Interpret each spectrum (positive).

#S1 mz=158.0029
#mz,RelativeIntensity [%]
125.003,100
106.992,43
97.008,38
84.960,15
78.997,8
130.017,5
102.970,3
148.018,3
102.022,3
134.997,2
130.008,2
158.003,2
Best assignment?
Reads as calcium adduct ion (CaC6H4N3+). RT 0.6 min.

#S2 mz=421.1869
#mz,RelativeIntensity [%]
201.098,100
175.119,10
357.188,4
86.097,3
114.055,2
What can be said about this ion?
Ranked ion formulas (unconfirmed): C23H25N4O4+ 0.35. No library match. RT 0.9 min.

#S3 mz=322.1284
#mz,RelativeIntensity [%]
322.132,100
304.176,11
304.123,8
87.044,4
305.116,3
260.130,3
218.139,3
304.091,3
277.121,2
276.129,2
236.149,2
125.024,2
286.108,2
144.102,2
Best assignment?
Precursor loses 2 H2O to 286.108. Low-mass fragments fit 144.102 C7H14NO2+, 125.024 C6H5O3+, 87.044 C4H7O2+. No confident formula. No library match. RT 1.2 min.

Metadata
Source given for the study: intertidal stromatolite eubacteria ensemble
Instrument: Q Exactive
Material: pool water (dissolved organic matter)
Setting: stromatolite barrage pool
Site: S10
Method: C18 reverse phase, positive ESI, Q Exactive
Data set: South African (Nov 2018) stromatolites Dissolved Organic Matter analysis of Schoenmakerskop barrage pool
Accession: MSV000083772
